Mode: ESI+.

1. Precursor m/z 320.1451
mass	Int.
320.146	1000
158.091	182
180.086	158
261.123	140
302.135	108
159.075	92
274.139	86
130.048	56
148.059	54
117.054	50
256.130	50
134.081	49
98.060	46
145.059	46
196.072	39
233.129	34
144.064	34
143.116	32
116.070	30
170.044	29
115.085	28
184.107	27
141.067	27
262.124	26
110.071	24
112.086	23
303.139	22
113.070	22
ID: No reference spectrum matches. No confident formula. Losses from the precursor: H2O to 302.135, CH2O2 to 274.139, C6H10O5 to 158.091. Small ions: 159.075 C6H11N2O3+, 158.091 C6H12N3O2+, 117.054 C5H9O3+, 116.070 C5H10NO2+, 113.070 C5H9N2O+, 112.086 C5H10N3+, 110.071 C5H8N3+, 98.060 C5H8NO+. Retention time: 1.8 min.

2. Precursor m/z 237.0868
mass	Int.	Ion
146.060	1000	C9H8NO+
128.049	125	C9H6N+
147.062	100
ID: Likely formula C11H12N2O4 ([M+H]+, ion C11H13N2O4+). (p = 0.73). Retention time: 1.9 min.
Chance of each structure for C11H12N2O4 [M+H]+: 3-(3-hydroxy-2-oxo-2,3-dihydro-1H-indol-3-yl)-alanine, NC(CC1(O)C(=O)Nc2ccccc21)C(=O)O (22%) | Formylkynurenine, NC(CC(=O)c1ccccc1NC=O)C(=O)O (11%) | none of these (67%)

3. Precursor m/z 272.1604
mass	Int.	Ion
215.138	1000	C10H19N2O3+
127.086	904	C6H11N2O+
155.083	301
110.070	292
231.121	193
216.141	191
249.133	139
112.113	118
137.045	118
130.049	117	C5H8NO3+
129.101	109	C6H13N2O+
155.118	105	C8H15N2O+
151.974	99
175.116	75
120.077	67
112.086	67	C5H10N3+
128.091	66
197.130	65
143.121	63
255.130	62
126.054	58	C6H8NO2+
156.075	58	C6H10N3O2+
138.064	56
141.064	55
195.081	53
169.131	52
209.126	52
109.076	49	C6H9N2+
ID: Likely formula C12H21N3O4 ([M+H]+, ion C12H22N3O4+). (p = 0.83). Retention time: 1.9 min.
Chance of each structure for C12H21N3O4 [M+H]+: Gly-Pro-Val, CC(C)C(NC(=O)C1CCCN1C(=O)CN)C(=O)O (29%) | none of these (71%)

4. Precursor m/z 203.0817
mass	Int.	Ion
130.064	1000	C9H8N+
157.076	582	C10H9N2+
158.083	116	C10H10N2+•
203.079	90	C11H11N2O2+ precursor
110.070	75
131.064	72
120.080	62	C8H10N+
103.053	59	C8H7+
153.063	54
ID: Likely formula C11H10N2O2 ([M+H]+, ion C11H11N2O2+). A better scan would help confirm this. (p = 0.78). Retention time: 2.0 min.

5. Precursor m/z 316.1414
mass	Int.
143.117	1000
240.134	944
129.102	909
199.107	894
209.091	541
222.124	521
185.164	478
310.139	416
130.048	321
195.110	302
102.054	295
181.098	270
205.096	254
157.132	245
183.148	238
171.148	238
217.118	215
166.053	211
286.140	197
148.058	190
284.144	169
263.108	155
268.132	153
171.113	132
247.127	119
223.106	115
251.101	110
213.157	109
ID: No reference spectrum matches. Ranked ion formulas (unconfirmed): C13H23N3O4P+ (score 0.12, explains 79%). Small ions: 129.102 C6H13N2O+, 102.054 C4H8NO2+. Retention time: 1.8 min.

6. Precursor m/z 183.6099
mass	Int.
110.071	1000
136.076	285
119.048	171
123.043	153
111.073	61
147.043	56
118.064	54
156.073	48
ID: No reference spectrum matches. No confident formula. Retention time: 1.7 min.

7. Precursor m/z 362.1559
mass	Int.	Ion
187.108	1000	C8H15N2O3+
142.086	297	C7H12NO2+
148.060	208	C5H10NO4+
133.061	142	C4H9N2O3+
249.108	118	C9H17N2O6+
229.115	107
129.100	92
127.086	82	C6H11N2O+
188.110	80
183.112	80	C9H15N2O2+
102.055	79	C4H8NO2+
284.125	77
141.101	76	C7H13N2O+
169.096	74	C8H13N2O2+
227.066	68	C9H11N2O5+
228.132	61
130.052	58
187.145	56
239.104	56
182.045	48
231.097	46	C9H15N2O5+
110.070	45	C5H8N3+
244.098	43
128.070	42	C6H10NO2+
ID: Tentatively Asp-Val-Glu, CC(C)C(NC(=O)C(N)CC(=O)O)C(=O)NC(CCC(=O)O)C(=O)O or a related isomer (C14H23N3O8, [M+H]+). (p = 0.51). Retention time: 1.8 min.
Chance of each structure for C14H23N3O8 [M+H]+: Asp-Val-Glu, CC(C)C(NC(=O)C(N)CC(=O)O)C(=O)NC(CCC(=O)O)C(=O)O (33%) | none of these (67%)

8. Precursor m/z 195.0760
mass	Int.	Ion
125.070	1000	C6H9N2O+
149.106	163
195.075	52	C9H11N2O3+ precursor
120.082	46
ID: Likely formula C9H10N2O3 ([M+H]+, ion C9H11N2O3+). (p = 0.82). Retention time: 1.9 min.

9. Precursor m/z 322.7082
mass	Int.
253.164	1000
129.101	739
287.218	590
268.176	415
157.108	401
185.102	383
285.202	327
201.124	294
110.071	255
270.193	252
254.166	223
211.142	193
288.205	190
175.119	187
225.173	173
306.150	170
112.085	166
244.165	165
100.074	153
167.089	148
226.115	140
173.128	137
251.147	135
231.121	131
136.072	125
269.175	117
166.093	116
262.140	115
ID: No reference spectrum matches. No confident formula. Retention time: 2.0 min.

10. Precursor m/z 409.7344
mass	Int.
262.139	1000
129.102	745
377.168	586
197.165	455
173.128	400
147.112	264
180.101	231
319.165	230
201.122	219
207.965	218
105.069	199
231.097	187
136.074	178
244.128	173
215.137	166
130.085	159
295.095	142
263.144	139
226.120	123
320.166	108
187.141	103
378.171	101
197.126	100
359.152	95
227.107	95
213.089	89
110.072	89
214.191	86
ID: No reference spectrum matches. No confident formula. Small ions: 173.128 C8H17N2O2+, 147.112 C6H15N2O2+, 129.102 C6H13N2O+, 105.069 C8H9+. Retention time: 2.0 min.

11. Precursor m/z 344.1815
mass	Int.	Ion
116.070	1000	C5H10NO2+
201.123	814	C9H17N2O3+
227.102	749	C10H15N2O4+
187.107	348	C8H15N2O3+
102.054	269	C4H8NO2+
229.118	155	C10H17N2O4+
155.081	116	C7H11N2O2+
127.085	114	C6H11N2O+
209.091	99	C10H13N2O3+
181.097	98	C9H13N2O2+
228.106	88
202.126	88
244.129	82
183.112	73	C9H15N2O2+
230.114	63
117.073	53
156.101	53	C8H14NO2+
ID: Likely formula C15H25N3O6 ([M+H]+, ion C15H26N3O6+). (p = 0.70). Retention time: 2.1 min.

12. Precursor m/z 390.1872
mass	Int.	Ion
241.081	1000	C10H13N2O5+
215.139	860
259.093	741	C13H13N3O3+•
130.050	717	C5H8NO3+
148.059	579	C5H10NO4+
110.071	479	C5H8N3+
129.101	385	C6H13N2O+
243.133	323	C11H19N2O4+
216.140	238
156.076	229	C6H10N3O2+
167.081	206	C8H11N2O2+
147.076	206	C5H11N2O3+
179.082	203
258.106	201	C10H16N3O5+
229.156	179	C14H19N3+•
260.095	171
143.118	160
173.127	158
102.055	154	C4H8NO2+
129.067	133
130.088	127
213.081	125
187.110	121	C11H13N3+•
187.145	121
195.081	121
204.105	110
141.098	97
197.098	96
ID: Tentatively Glu-Leu-Glu, CC(C)CC(NC(=O)C(N)CCC(=O)O)C(=O)NC(CCC(=O)O)C(=O)O or a related isomer (C16H27N3O8, [M+H]+). (p = 0.50). Retention time: 2.0 min.

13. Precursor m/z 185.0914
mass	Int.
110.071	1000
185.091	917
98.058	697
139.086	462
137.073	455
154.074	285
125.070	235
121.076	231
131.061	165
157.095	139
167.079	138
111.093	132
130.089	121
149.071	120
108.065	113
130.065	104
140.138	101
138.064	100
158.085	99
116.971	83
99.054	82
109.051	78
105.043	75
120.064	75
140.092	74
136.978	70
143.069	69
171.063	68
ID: Tentative composition C8H13N2O3+. Retention time: 1.9 min.

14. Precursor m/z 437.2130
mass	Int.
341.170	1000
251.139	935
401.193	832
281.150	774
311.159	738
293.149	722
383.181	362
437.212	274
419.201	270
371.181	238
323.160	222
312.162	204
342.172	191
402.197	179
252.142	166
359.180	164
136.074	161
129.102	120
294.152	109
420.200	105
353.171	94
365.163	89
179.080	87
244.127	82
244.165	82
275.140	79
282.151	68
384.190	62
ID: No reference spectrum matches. No confident formula. Losses from the precursor: H2O to 419.201, 3 H2O to 383.181. Small ions: 129.102 C6H13N2O+. Retention time: 1.9 min.

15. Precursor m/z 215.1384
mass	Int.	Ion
116.070	1000	C5H10NO2+
166.095	157
167.103	147
213.104	125
129.098	112
185.130	98
185.105	80
110.073	79
139.107	75
117.072	65
123.056	65
169.100	65
125.070	65	C6H9N2O+
146.084	63
138.103	62
155.076	62
110.097	61	C7H12N+
153.067	60
184.108	60
169.131	60
130.097	59
149.071	59	C8H9N2O+
128.073	57
96.025	54
177.068	51
109.060	48	C2H9N2O3+
197.092	48
149.108	47
ID: Likely formula C10H18N2O3 ([M+H]+, ion C10H19N2O3+). (p = 0.78). Retention time: 1.8 min.

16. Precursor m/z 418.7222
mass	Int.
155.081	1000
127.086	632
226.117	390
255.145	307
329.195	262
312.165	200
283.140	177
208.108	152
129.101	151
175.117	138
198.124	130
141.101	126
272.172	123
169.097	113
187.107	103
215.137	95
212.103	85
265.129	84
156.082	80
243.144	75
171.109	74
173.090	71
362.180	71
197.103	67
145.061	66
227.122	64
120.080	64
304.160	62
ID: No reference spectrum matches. No confident formula. Small ions: 155.081 C7H11N2O2+, 127.086 C6H11N2O+, 120.080 C8H10N+. Retention time: 2.0 min.

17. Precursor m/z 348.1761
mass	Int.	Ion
217.082	1000
203.101	773	C8H15N2O4+
235.094	761	C11H13N3O3+•
130.051	693	C8H6N2+•
183.113	610	C9H15N2O2+
110.071	591	C5H8N3+
120.065	538	C4H10NO3+
229.115	490
187.142	481
201.125	470	C12H15N3+•
140.071	434
102.056	409
129.101	394	C6H13N2O+
144.067	340	C9H8N2+•
185.097	333
173.127	331	C8H17N2O2+
166.056	283
181.096	238	C9H13N2O2+
171.078	233	C10H9N3+•
154.048	228
199.074	220	C13H11O2+
200.059	210
158.091	209	C6H12N3O2+
130.085	208
202.122	199	C13H16NO+
139.085	195	C7H11N2O+
156.077	189
127.087	181	C6H11N2O+
ID: Likely formula C14H25N3O7 ([M+H]+, ion C14H26N3O7+). (p = 0.95). Retention time: 2.0 min.

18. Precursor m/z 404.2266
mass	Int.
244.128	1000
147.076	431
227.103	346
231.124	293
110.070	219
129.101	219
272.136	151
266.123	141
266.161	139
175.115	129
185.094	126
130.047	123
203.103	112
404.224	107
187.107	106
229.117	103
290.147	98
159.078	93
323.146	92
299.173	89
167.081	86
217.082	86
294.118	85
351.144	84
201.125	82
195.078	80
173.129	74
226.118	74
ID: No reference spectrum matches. No confident formula. Small ions: 167.081 C8H11N2O2+, 147.076 C5H11N2O3+, 110.070 C5H8N3+. Often a marker: 110.070 (histidine immonium); isomers are possible. Retention time: 1.9 min.

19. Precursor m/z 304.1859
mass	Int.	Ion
157.133	1000	C8H17N2O+
173.127	890
143.117	774	C7H15N2O+
191.102	748	C7H15N2O4+
173.090	702
227.116	648
244.142	534
129.101	525	C6H13N2O+
110.071	394	C5H8N3+
120.064	362	C4H10NO3+
130.050	290	C5H8NO3+
134.042	278
183.111	273
185.094	266	C11H11N3+•
136.075	262	C8H10NO+
191.066	227	C6H11N2O5+
145.064	226	C10H9O+
285.121	214
156.075	211
200.138	201	C9H18N3O2+
201.123	187	C9H17N2O3+
102.055	184	C4H8NO2+
185.128	184	C9H17N2O2+
217.079	158
112.087	152	C5H10N3+
158.137	148
157.094	147
142.083	145
ID: Tentative composition C13H26N3O5+. (p = 0.53). Retention time: 1.9 min.

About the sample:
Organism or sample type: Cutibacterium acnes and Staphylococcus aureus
Instrument: maXis
Extract: methanol-water (4:1)
Strain: KPA171202 and JE2
Treatment: coculture
Time: day 11
Medium: BHI broth, anaerobic
Material: culture supernatant
Study: C.acnes and S.aureus BHI coculture
